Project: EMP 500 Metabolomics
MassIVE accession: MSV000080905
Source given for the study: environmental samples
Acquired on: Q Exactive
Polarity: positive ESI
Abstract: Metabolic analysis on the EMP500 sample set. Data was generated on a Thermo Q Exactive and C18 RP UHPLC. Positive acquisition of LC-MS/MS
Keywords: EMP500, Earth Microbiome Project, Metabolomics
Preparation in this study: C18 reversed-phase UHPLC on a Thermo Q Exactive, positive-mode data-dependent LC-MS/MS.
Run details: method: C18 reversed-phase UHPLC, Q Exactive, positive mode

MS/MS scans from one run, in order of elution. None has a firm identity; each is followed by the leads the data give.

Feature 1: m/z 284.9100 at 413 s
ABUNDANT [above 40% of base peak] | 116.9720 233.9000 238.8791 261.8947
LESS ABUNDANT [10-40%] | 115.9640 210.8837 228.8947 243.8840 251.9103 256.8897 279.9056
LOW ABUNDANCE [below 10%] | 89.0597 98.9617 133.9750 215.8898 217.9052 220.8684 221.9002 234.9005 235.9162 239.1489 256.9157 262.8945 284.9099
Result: Likely inorganic or metal-containing ion. Confidence 0.80.

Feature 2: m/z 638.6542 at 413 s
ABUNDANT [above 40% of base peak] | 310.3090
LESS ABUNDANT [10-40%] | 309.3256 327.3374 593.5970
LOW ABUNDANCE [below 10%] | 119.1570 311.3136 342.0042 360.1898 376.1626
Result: Formula candidates: C40H84N3O2+ (71% of fragment height). Neutral losses: C2H7N to 593.5970.

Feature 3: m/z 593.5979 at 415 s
ABUNDANT [above 40% of base peak] | 310.3095 [C20H40NO+]
LESS ABUNDANT [10-40%] | 309.3258 [C20H41N2+] 327.3365 [C20H43N2O+]
LOW ABUNDANCE [below 10%] | 311.3130 328.3395 593.6000 [precursor]
Result: [M+H]+ of C38H76N2O2; probably CCCCCCCCCCCCCCCCCC(=O)NCCNC(=O)CCCCCCCCCCCCCCCCC or a near isomer. Class: Fatty Acyls. Confidence 0.75.
Possible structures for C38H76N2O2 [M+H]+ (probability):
  CCCCCCCCCCCCCCCCCC(=O)NCCNC(=O)CCCCCCCCCCCCCCCCC (75%)
  other (25%)

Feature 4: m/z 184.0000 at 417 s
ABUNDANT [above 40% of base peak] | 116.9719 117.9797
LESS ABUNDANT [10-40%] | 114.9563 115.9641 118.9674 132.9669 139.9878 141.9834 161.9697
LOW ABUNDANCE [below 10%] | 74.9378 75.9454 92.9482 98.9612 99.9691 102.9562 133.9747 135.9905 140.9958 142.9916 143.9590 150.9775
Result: Likely inorganic or metal-containing ion. Confidence 0.80.

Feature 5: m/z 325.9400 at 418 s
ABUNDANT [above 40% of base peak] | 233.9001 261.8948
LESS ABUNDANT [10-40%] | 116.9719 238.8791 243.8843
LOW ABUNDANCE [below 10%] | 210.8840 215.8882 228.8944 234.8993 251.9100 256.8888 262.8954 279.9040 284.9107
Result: Likely inorganic or metal-containing ion. Confidence 0.80.

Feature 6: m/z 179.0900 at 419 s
ABUNDANT [above 40% of base peak] | 126.0662 [C5H8N3O+ loss of C3H3N] 179.0928 [precursor]
LESS ABUNDANT [10-40%] | 54.0344 [C3H4N+ loss of C5H7N3O] 73.0287 88.0216 116.9719 136.0867 [C7H10N3+ loss of HNCO] 137.0709 [C7H9N2O+ loss of CH2N2] 138.0664 [C6H8N3O+ loss of C2H3N] 138.1025 155.9334 161.0714
LOW ABUNDANCE [below 10%] | 58.9133 95.0603 [C5H7N2+ loss of C3H4N2O] 96.8966 119.0849 121.0760 [C7H9N2+ loss of CH2N2O] 137.0814 [C6H9N4+ loss of C2H2O] 137.1073 138.0918 139.0870 [C7H11N2O+ loss of CN2] 162.0659 [C8H8N3O+ loss of NH3] 162.1028 163.0865
Result: Ion formula probably C8H11N4O+. Confidence 0.83.

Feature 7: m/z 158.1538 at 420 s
ABUNDANT [above 40% of base peak] | 158.1539 [precursor]
LESS ABUNDANT [10-40%] | 99.0803 [C6H11O+ loss of C3H9N] 100.0757 [C5H10NO+ loss of C4H10] 102.0913 [C5H12NO+ loss of C4H8] 112.1121 [C7H14N+ loss of C2H6O] 117.9592
LOW ABUNDANCE [below 10%] | 57.0703 [C4H9+ loss of C5H11NO] 58.0657 [C3H8N+ loss of C6H12O] 59.0609 71.0606 72.0809 [C4H10N+ loss of C5H10O] 86.0965 [C5H12N+ loss of C4H8O] 90.0860 98.0605 99.0550 135.1523 135.9819
Result: Ion C9H20NO+, likely [M+H]+ of C9H19NO; structure open. Confidence 0.80.

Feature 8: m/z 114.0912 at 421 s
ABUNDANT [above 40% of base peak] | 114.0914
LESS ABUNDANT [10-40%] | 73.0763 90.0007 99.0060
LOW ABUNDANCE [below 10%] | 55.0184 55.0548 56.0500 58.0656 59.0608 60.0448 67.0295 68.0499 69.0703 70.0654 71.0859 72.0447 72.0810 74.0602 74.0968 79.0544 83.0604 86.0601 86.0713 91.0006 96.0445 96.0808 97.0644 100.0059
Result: Ion C6H12NO+, likely [M+H]+ of C6H11NO; structure open.

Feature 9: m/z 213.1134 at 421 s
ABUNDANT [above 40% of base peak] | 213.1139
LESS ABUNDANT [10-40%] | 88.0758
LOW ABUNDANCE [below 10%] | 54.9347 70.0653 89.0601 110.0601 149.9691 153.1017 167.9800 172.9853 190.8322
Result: Composition C12H13N4+; not identified further. This ion alone may not settle the call.

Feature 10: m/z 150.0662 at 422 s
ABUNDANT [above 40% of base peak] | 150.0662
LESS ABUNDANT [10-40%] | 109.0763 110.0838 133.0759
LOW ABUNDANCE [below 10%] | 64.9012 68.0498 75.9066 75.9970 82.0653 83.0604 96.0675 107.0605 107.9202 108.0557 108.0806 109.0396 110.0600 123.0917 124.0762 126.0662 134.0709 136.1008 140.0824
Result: Ion formula probably C7H8N3O+.

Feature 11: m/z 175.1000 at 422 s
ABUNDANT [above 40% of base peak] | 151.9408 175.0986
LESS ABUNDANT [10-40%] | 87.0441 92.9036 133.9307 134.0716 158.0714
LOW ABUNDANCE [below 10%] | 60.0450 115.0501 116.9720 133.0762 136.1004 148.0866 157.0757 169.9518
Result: Unknown.

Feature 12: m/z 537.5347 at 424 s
ABUNDANT [above 40% of base peak] | 282.2787 [C18H36NO+]
LESS ABUNDANT [10-40%] | 281.2941 [C18H37N2+] 299.3050 [C18H39N2O+]
LOW ABUNDANCE [below 10%] | 283.2827 537.5341 [precursor]
Result: Tentatively N-[2-(hexadecanoylamino)ethyl]hexadecanamide, CCCCCCCCCCCCCCCC(=O)NCCNC(=O)CCCCCCCCCCCCCCC or a related isomer (C34H68N2O2, [M+H]+). Class: Fatty Acyls. Confidence 0.68.
Possible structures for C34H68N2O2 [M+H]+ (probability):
  N-[2-(hexadecanoylamino)ethyl]hexadecanamide, CCCCCCCCCCCCCCCC(=O)NCCNC(=O)CCCCCCCCCCCCCCC (68%)
  other (32%)

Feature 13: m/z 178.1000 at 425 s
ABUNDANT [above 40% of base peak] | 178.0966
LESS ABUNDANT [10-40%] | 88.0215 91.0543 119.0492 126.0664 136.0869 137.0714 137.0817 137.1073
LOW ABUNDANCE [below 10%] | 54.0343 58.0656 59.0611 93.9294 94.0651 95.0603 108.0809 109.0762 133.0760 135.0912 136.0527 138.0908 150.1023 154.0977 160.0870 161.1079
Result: Neutral losses: C3H6 to 136.0527. Fragments with one fitting formula: 59.0611 C2H7N2+, 58.0656 C3H8N+.

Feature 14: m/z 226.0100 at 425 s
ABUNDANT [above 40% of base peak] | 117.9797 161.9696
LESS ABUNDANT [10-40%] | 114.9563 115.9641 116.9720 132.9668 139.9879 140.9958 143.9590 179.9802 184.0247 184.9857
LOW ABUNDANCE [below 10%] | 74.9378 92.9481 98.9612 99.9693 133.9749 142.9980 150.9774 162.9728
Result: Likely inorganic or metal-containing ion. Confidence 0.80.

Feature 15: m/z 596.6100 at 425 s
ABUNDANT [above 40% of base peak] | 281.2955 [C18H37N2+] 282.2785 [C18H36NO+] 310.3082
LESS ABUNDANT [10-40%] | 299.3051 [C18H39N2O+] 309.3260 [C20H41N2+] 311.3108 327.3363 [C20H43N2O+] 565.5710
LOW ABUNDANCE [below 10%] | 67.9541 86.8647 593.0335
Result: Ion formula probably C37H78N3O2+. Confidence 0.53.
Possible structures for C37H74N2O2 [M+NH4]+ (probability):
  N-[2-(heptadecanoylamino)ethyl]octadecanamide, CCCCCCCCCCCCCCCCCC(=O)NCCNC(=O)CCCCCCCCCCCCCCCC (50%)
  other (50%)
